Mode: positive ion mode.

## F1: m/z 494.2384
big peaks (>50%) at m/z 137.0598 153.0548 [C8H9O3+] 179.0708 [C10H11O3+].
mid-size peaks (10-50%) at m/z 138.0625 163.0755 [C10H11O2+] 180.0741 193.0866 [C11H13O3+] 217.1220 [C14H17O2+] 233.1186 [C14H17O3+] 357.1697 [C21H25O5+].
Best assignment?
[M+NH4]+ of C25H32O9; a weak lead is COc1cc(CCC(CC(CCc2cc(O)c(O)c(OC)c2)OC(C)=O)OC(C)=O)ccc1O or something close to it. Class: Diarylheptanoids. tR 332 s.
Chance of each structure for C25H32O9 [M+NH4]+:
COc1cc(CCC(CC(CCc2cc(O)c(O)c(OC)c2)OC(C)=O)OC(C)=O)ccc1O 0.39
something else 0.61

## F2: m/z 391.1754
big peaks (>50%) at m/z 137.0598 179.0708 [C10H11O3+].
mid-size peaks (10-50%) at m/z 147.0441 [C9H7O2+] 153.0544 [C8H9O3+].
small peaks (<10%) at m/z 119.0491 138.0625 148.0463 163.0746 177.0908 180.0741.
Best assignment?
[M+H]+ of C21H26O7; best candidate, uncertain: COc1cc(CCC(=O)CC(O)CCc2cc(O)c(O)c(OC)c2)ccc1O. Class: Diarylheptanoids. tR 266 s.
Chance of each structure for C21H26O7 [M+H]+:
COc1cc(CCC(=O)CC(O)CCc2cc(O)c(O)c(OC)c2)ccc1O 0.62
COc1cc(CCC(=O)CC(O)CCc2ccc(O)c(OCO)c2)ccc1O 0.04
something else 0.34

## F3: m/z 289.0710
big peaks (>50%) at m/z 139.0394 [C7H7O3+].
mid-size peaks (10-50%) at m/z 153.0195 163.0394 [C9H7O3+] 201.0100 205.0475 244.9952 263.0095.
small peaks (<10%) at m/z 140.0412 151.0371 182.9964.
Identity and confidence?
Ion C15H13O6+, likely [M+H]+ of C15H12O6; structure open. This scan alone may not settle the call. tR 196 s.
Chance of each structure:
4-(5,7-dihydroxy-2H-chromen-3-yl)benzene-1,2,3-triol, Oc1cc(O)c2c(c1)OCC(c1ccc(O)c(O)c1O)=C2 as [M+H]+ 0.05
Oc1ccc2c(c1)OC1c3c(O)cc(O)cc3OC2C1O as [M+H]+ 0.04
Epigallocatechin, Oc1cc(O)c2c(c1)OC(c1cc(O)c(O)c(O)c1)C(O)C2 as [M+H-H2O]+ 0.03
2-(3,4-dihydroxyphenyl)-4H-chromene-4,5,7-triol, Oc1cc(O)c2c(c1)OC(c1ccc(O)c(O)c1)=CC2O as [M+H]+ 0.03
something else 0.85

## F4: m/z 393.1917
big peaks (>50%) at m/z 137.0595 153.0548 [C8H9O3+] 179.0706 [C10H11O3+].
mid-size peaks (10-50%) at m/z 147.0460 163.0749 [C10H11O2+] 193.0863 [C11H13O3+].
small peaks (<10%) at m/z 131.0496 [C9H7O+] 138.0639 154.0585 217.1249.
Best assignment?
[M+H]+ of C21H28O7; best candidate, uncertain: COc1cc(CCC(O)CC(O)CCc2cc(O)c(O)c(OC)c2)ccc1O. Class: Diarylheptanoids. tR 256 s.
Chance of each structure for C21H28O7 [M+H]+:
COc1cc(CCC(O)CC(O)CCc2cc(O)c(O)c(OC)c2)ccc1O 0.56
COc1ccc(CCC(O)CC(O)CCc2cc(O)c(O)c(OC)c2)cc1O 0.06
something else 0.38

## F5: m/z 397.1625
big peaks (>50%) at m/z 137.0596 397.1616 [C21H26NaO6+ precursor].
mid-size peaks (10-50%) at m/z 138.0643 203.0669 251.0597 269.0710.
small peaks (<10%) at m/z 187.0523 217.0834 [C11H14NaO3+] 233.0477 237.0402 [C11H9O6+].
Best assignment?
Likely Hexahydrocurcumin, COc1cc(CCC(=O)CC(O)CCc2ccc(O)c(OC)c2)ccc1O (C21H26O6, [M+Na]+). Class: Diarylheptanoids. tR 289 s.
Chance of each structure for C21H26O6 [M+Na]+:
Hexahydrocurcumin, COc1cc(CCC(=O)CC(O)CCc2ccc(O)c(OC)c2)ccc1O 0.87
something else 0.13

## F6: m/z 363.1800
big peaks (>50%) at m/z 153.0545 [C8H9O3+].
mid-size peaks (10-50%) at m/z 107.0501 [C7H7O+] 147.0425 179.0698 [C10H11O3+] 193.0859 [C11H13O3+].
small peaks (<10%) at m/z 133.0641 [C9H9O+] 154.0590 161.0597 [C10H9O2+] 180.0750 187.1108.
Annotation?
[M+H]+ of C20H26O6; best candidate, uncertain: COc1cc(CCC(O)CC(O)CCc2ccc(O)cc2)cc(O)c1O. Class: Diarylheptanoids. tR 250 s.
Chance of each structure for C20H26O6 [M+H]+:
COc1cc(CCC(O)CC(O)CCc2ccc(O)cc2)cc(O)c1O 0.55
something else 0.45

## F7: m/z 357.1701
big peaks (>50%) at m/z 137.0600 177.0913 [C11H13O2+].
mid-size peaks (10-50%) at m/z 131.0491 [C9H7O+] 145.0650 [C10H9O+] 162.0677 [C10H10O2+•] 163.0750 [C10H11O2+].
small peaks (<10%) at m/z 117.0708 [C9H9+] 138.0631 146.0691 178.0939.
What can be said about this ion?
Likely Hexahydrocurcumin, COc1cc(CCC(=O)CC(O)CCc2ccc(O)c(OC)c2)ccc1O (C21H26O6, [M+H-H2O]+). Class: Diarylheptanoids. tR 289 s.
Chance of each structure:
Hexahydrocurcumin, COc1cc(CCC(=O)CC(O)CCc2ccc(O)c(OC)c2)ccc1O as [M+H-H2O]+ 0.72
Gingerenone A, COc1cc(CCC=CC(=O)CCc2ccc(O)c(OC)c2)ccc1O as [M+H]+ 0.04
something else 0.24

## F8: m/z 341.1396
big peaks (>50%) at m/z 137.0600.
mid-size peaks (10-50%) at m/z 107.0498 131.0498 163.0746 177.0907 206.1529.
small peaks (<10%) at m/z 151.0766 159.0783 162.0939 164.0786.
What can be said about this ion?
Small ions: 107.0498 C7H7O+. tR 323 s.

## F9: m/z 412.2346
big peaks (>50%) at m/z 136.0620 [C5H6N5+].
mid-size peaks (10-50%) at m/z 137.0604 412.2344 [C22H30N5O3+ precursor].
small peaks (<10%) at m/z 119.0358 138.0638.
Annotation?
[M+H]+ of C22H29N5O3; best candidate, uncertain: CCCCCC(CC(=O)CCc1ccc(O)c(OC)c1)n1cnc2c(N)ncnc21. Class: Imidazopyrimidines. tR 300 s.
Chance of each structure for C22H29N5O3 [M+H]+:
CCCCCC(CC(=O)CCc1ccc(O)c(OC)c1)n1cnc2c(N)ncnc21 0.65
something else 0.35

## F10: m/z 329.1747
big peaks (>50%) at m/z 137.0596.
mid-size peaks (10-50%) at m/z 123.0444 [C7H7O2+] 163.0755 [C10H11O2+].
small peaks (<10%) at m/z 91.0554 133.0671 138.0656 145.0627 149.0576 159.1157 187.1077.
What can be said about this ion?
Ion C20H25O4+, likely [M+H]+ of C20H24O4; structure open. tR 304 s.

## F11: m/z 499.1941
big peaks (>50%) at m/z 499.1936 [C25H32NaO9+ precursor].
mid-size peaks (10-50%) at m/z 137.0596 153.0546 [C8H9O3+] 179.0700 [C10H11O3+] 379.1503 439.1726 [C23H28NaO7+].
small peaks (<10%) at m/z 163.0753 [C10H11O2+] 180.0734 380.1557 440.1752.
Annotation?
[M+Na]+ of C25H32O9; best candidate, uncertain: COc1cc(CCC(CC(CCc2cc(O)c(O)c(OC)c2)OC(C)=O)OC(C)=O)ccc1O. Class: Diarylheptanoids. tR 331 s.
Chance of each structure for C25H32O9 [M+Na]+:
COc1cc(CCC(CC(CCc2cc(O)c(O)c(OC)c2)OC(C)=O)OC(C)=O)ccc1O 0.56
something else 0.44

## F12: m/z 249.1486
big peaks (>50%) at m/z 145.0648 [C10H9O+] 177.0916 [C11H13O2+].
mid-size peaks (10-50%) at m/z 115.0546 [C9H7+] 117.0698 [C9H9+] 137.0603 143.0498 162.0672 [C10H10O2+•].
small peaks (<10%) at m/z 146.0686 161.0593 [C10H9O2+] 175.0792.
What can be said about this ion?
Likely Gingerol, CCCC(O)CC(=O)CCc1ccc(O)c(OC)c1 (C15H22O4, [M+H-H2O]+). Class: Phenols. tR 290 s.
Chance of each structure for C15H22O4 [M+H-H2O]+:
Gingerol, CCCC(O)CC(=O)CCc1ccc(O)c(OC)c1 0.73
something else 0.27

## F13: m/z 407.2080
big peaks (>50%) at m/z 137.0600 167.0703 [C9H11O3+].
mid-size peaks (10-50%) at m/z 163.0767 193.0863 [C11H13O3+] 207.1023 [C12H15O3+].
small peaks (<10%) at m/z 123.0440 [C7H7O2+] 161.0606 [C10H9O2+] 168.0736 194.0892 217.1240.
Which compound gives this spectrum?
[M+H]+ of C22H30O7; best candidate, uncertain: COc1cc(CCC(O)CC(O)CCc2cc(OC)c(O)c(OC)c2)ccc1O. Class: Diarylheptanoids. tR 275 s.
Chance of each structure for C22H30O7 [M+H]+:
COc1cc(CCC(O)CC(O)CCc2cc(OC)c(O)c(OC)c2)ccc1O 0.65
something else 0.35

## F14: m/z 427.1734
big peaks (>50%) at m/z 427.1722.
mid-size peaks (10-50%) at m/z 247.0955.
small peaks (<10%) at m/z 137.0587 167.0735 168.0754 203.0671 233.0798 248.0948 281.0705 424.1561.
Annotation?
Ion C22H28NaO7+, likely [M+Na]+ of C22H28O7; structure open. tR 285 s.

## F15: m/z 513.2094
big peaks (>50%) at m/z 513.2103 [C26H34NaO9+ precursor].
mid-size peaks (10-50%) at m/z 137.0600 167.0705 [C9H11O3+] 193.0869 [C11H13O3+] 393.1673 [C22H26NaO5+] 453.1879 [C24H30NaO7+] 454.1917.
small peaks (<10%) at m/z 163.0757 [C10H11O2+] 189.0532 [C9H10NaO3+] 194.0893.
What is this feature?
[M+Na]+ of C26H34O9; best candidate, uncertain: COc1cc(CCC(CC(CCc2cc(OC)c(O)c(OC)c2)OC(C)=O)OC(C)=O)ccc1O. Class: Diarylheptanoids. tR 354 s.
Chance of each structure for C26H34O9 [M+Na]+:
COc1cc(CCC(CC(CCc2cc(OC)c(O)c(OC)c2)OC(C)=O)OC(C)=O)ccc1O 0.65
something else 0.35

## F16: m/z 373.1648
big peaks (>50%) at m/z 137.0602 193.0858 [C11H13O3+].
mid-size peaks (10-50%) at m/z 143.0493 [C10H7O+] 147.0442 [C9H7O2+] 153.0549 [C8H9O3+] 161.0598 [C10H9O2+] 177.0903 179.0703 [C10H11O3+].
small peaks (<10%) at m/z 145.0648 [C10H9O+] 215.1062 [C14H15O2+].
Best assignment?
[M+H-H2O]+ of C21H26O7; best candidate, uncertain: COc1cc(CCC(=O)CC(O)CCc2cc(O)c(O)c(OC)c2)ccc1O. Class: Diarylheptanoids. tR 266 s.
Chance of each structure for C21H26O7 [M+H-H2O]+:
COc1cc(CCC(=O)CC(O)CCc2cc(O)c(O)c(OC)c2)ccc1O 0.52
something else 0.48

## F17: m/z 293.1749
big peaks (>50%) at m/z 145.0284 [C9H5O2+] 177.0549 [C10H9O3+ feruloyl acylium].
mid-size peaks (10-50%) at m/z 117.0341 [C8H5O+] 137.0604 149.0590 [C9H9O2+].
small peaks (<10%) at m/z 134.0378 143.0483 146.0327 178.0587 193.0856.
Which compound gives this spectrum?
Likely 5-hydroxy-1-(4-hydroxy-3-methoxyphenyl)dec-1-en-3-one, CCCCCC(O)CC(=O)C=Cc1ccc(O)c(OC)c1 (C17H24O4, [M+H]+). Class: Cinnamic acids and derivatives. tR 347 s.
Chance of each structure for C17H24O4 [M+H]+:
5-hydroxy-1-(4-hydroxy-3-methoxyphenyl)dec-1-en-3-one, CCCCCC(O)CC(=O)C=Cc1ccc(O)c(OC)c1 0.71
something else 0.29

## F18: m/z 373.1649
big peaks (>50%) at m/z 123.0442 [C7H7O2+] 163.0755 [C10H11O2+].
mid-size peaks (10-50%) at m/z 124.0476 131.0493 [C9H7O+] 137.0598 145.0292 [C9H5O2+] 149.0596 [C9H9O2+] 177.0544 [C10H9O3+] 179.0703 [C10H11O3+] 203.1051.
Which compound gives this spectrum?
Ion C21H25O6+, likely [M+H]+ of C21H24O6; structure open. tR 307 s.

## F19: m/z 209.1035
big peaks (>50%) at m/z 152.0816 [C7H10N3O+].
mid-size peaks (10-50%) at m/z 83.0612 [C4H7N2+] 124.0868 [C6H10N3+] 137.0563 209.1023 [C9H13N4O2+ precursor].
small peaks (<10%) at m/z 153.0844.
Which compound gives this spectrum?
[M+H]+ of C9H12N4O2; best candidate, uncertain: 8-methylcaffeine, Cc1nc2c(c(=O)n(C)c(=O)n2C)n1C. Class: Imidazopyrimidines. tR 186 s.
Chance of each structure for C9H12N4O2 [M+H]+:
8-methylcaffeine, Cc1nc2c(c(=O)n(C)c(=O)n2C)n1C 0.65
something else 0.35

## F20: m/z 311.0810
big peaks (>50%) at m/z 156.0768 [C6H10N3O2+].
mid-size peaks (10-50%) at m/z 92.0505 [C6H6N+] 108.0448 [C6H6NO+] 154.0617 [C6H8N3O2+] 156.0114 [C6H6NO2S+] 245.1035 [C12H13N4O2+] 311.0809 [C12H15N4O4S+ precursor].
small peaks (<10%) at m/z 155.0691 173.0576 218.0236 [C6H8N3O4S+].
Which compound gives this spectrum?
Likely Sulfadimethoxine, COc1cc(NS(=O)(=O)c2ccc(N)cc2)nc(OC)n1 (C12H14N4O4S, [M+H]+). Class: Benzene and substituted derivatives. tR 263 s.
Chance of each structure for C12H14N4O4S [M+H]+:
Sulfadimethoxine, COc1cc(NS(=O)(=O)c2ccc(N)cc2)nc(OC)n1 0.79
sulphamoprine, COc1cc(OC)nc(NS(=O)(=O)c2ccc(N)cc2)n1 0.09
Sulfadoxine, COc1ncnc(NS(=O)(=O)c2ccc(N)cc2)c1OC 0.05
something else 0.07

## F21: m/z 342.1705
big peaks (>50%) at m/z 265.0860 [C17H13O3+] 297.1130 [C18H17O4+].
mid-size peaks (10-50%) at m/z 219.0800 222.0670 [C15H10O2+•] 237.0913 [C16H13O2+] 266.0893 282.0894 [C17H14O4+•] 298.1161 299.1270 342.1715 [C20H24NO4+ precursor].
What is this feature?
The ion is C20H24NO4+. Class: Aporphines. tR 200 s.
Chance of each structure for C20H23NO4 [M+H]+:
Magnoflorine, COc1cc2c3c(c1[O-])-c1c(ccc(OC)c1O)CC3[N+](C)(C)CC2 0.30
something else 0.70

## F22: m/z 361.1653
big peaks (>50%) at m/z 137.0600.
mid-size peaks (10-50%) at m/z 123.0438 [C7H7O2+] 149.0596 [C9H9O2+].
small peaks (<10%) at m/z 117.0694 122.0355 131.0493 [C9H7O+] 138.0630 145.0650 [C10H9O+] 177.0915 [C11H13O2+] 179.0699 [C10H11O3+].
What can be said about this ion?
Ion C20H25O6+, likely [M+H]+ of C20H24O6; structure open. tR 265 s.

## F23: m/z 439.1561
big peaks (>50%) at m/z 439.1579 [C19H28NaO10+ precursor].
mid-size peaks (10-50%) at m/z 185.0446 [C8H9O5+].
small peaks (<10%) at m/z 201.0378 [C6H10NaO6+] 202.0536 259.0800 [C9H16NaO7+].
Which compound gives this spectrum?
Ion C19H28NaO10+, likely [M+Na]+ of C19H28O10; structure open. This scan alone may not settle the call. tR 176 s.
Chance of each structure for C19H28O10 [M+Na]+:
COc1cc(C=CCO)ccc1OC(CO)COC1OC(CO)C(O)C(O)C1O 0.23
something else 0.77

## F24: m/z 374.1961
big peaks (>50%) at m/z 137.0595 163.0749 [C10H11O2+].
mid-size peaks (10-50%) at m/z 131.0475 138.0627.
small peaks (<10%) at m/z 103.0519 132.0558 164.0786 327.1284 372.2168.
Best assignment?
Likely Gingerenone A, COc1cc(CCC=CC(=O)CCc2ccc(O)c(OC)c2)ccc1O (C21H24O5, [M+NH4]+). tR 335 s.
Chance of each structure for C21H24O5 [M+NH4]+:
Gingerenone A, COc1cc(CCC=CC(=O)CCc2ccc(O)c(OC)c2)ccc1O 0.83
something else 0.17

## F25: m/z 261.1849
big peaks (>50%) at m/z 131.0493 [C9H7O+] 137.0596 145.0648 [C10H9O+] 163.0758 [C10H11O2+].
mid-size peaks (10-50%) at m/z 103.0548 [C8H7+] 117.0700 [C9H9+] 131.0859 [C10H11+] 159.0808 [C11H11O+] 177.0909 [C11H13O2+].
small peaks (<10%) at m/z 132.0522.
Best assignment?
[M+H-H2O]+ of C17H26O3; best candidate, uncertain: Paradol, CCCCCCCC(=O)CCc1ccc(O)c(OC)c1. Class: Phenols. tR 336 s.
Chance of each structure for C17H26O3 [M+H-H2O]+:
Paradol, CCCCCCCC(=O)CCc1ccc(O)c(OC)c1 0.67
something else 0.33

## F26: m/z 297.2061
big peaks (>50%) at m/z 137.0597.
mid-size peaks (10-50%) at m/z 131.0496 [C9H7O+] 163.0754 [C10H11O2+].
small peaks (<10%) at m/z 103.0539 117.0699 [C9H9+] 122.0365 138.0635 145.0647 [C10H9O+] 164.0776 177.0901.
Best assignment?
[M+H]+ of C17H28O4; a weak lead is [6]-Gingerdiol, CCCCCC(O)CC(O)CCc1ccc(O)c(OC)c1 or something close to it. Class: Phenols. tR 338 s.
Chance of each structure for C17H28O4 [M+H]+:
[6]-Gingerdiol, CCCCCC(O)CC(O)CCc1ccc(O)c(OC)c1 0.54
1-(4-hydroxy-3-methoxyphenyl)-6-methylnonane-3,5-diol, CCCC(C)C(O)CC(O)CCc1ccc(O)c(OC)c1 0.06
1-(4-hydroxy-3-methoxyphenyl)decane-5,5-diol, CCCCCC(O)(O)CCCCc1ccc(O)c(OC)c1 0.04
something else 0.36

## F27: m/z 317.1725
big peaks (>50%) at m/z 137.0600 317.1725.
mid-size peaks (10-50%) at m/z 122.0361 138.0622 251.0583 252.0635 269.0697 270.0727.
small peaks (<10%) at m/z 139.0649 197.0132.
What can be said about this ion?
The ion is C17H26NaO4+. Another ion of the same compound would help confirm this. tR 345 s.

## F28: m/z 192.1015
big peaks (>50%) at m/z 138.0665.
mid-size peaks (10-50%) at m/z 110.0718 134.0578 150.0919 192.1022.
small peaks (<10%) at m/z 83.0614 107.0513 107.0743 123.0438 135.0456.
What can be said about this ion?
The ion is C11H14NO2+. This scan alone may not settle the call. tR 161 s.

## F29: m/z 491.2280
big peaks (>50%) at m/z 137.0600 167.0706 [C9H11O3+] 193.0864 [C11H13O3+].
mid-size peaks (10-50%) at m/z 163.0756 [C10H11O2+] 168.0741 207.1017 [C12H15O3+] 217.1241 371.1854 [C22H27O5+].
small peaks (<10%) at m/z 131.0495 [C9H7O+] 194.0910.
Best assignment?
[M+H]+ of C26H34O9; best candidate, uncertain: COc1cc(CCC(CC(CCc2cc(OC)c(O)c(OC)c2)OC(C)=O)OC(C)=O)ccc1O. Class: Diarylheptanoids. tR 353 s.
Chance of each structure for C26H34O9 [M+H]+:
COc1cc(CCC(CC(CCc2cc(OC)c(O)c(OC)c2)OC(C)=O)OC(C)=O)ccc1O 0.67
something else 0.33

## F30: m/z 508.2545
big peaks (>50%) at m/z 137.0600 167.0702 [C9H11O3+] 193.0861 [C11H13O3+].
mid-size peaks (10-50%) at m/z 163.0754 [C10H11O2+] 194.0899 207.1029 [C12H15O3+] 217.1227 [C14H17O2+] 371.1856 [C22H27O5+].
small peaks (<10%) at m/z 138.0616 453.1903.
Identity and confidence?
[M+NH4]+ of C26H34O9; best candidate, uncertain: COc1cc(CCC(CC(CCc2cc(OC)c(O)c(OC)c2)OC(C)=O)OC(C)=O)ccc1O. Class: Diarylheptanoids. tR 354 s.
Chance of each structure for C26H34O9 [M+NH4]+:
COc1cc(CCC(CC(CCc2cc(OC)c(O)c(OC)c2)OC(C)=O)OC(C)=O)ccc1O 0.55
something else 0.45

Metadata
Source given for the study: food metagenome
Instrument: maXis
Study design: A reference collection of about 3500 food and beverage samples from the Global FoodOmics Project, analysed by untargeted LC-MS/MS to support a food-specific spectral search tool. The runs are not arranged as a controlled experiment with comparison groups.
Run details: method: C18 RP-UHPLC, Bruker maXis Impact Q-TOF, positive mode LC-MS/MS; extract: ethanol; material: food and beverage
Dataset: Global Foodomics dataset 3500
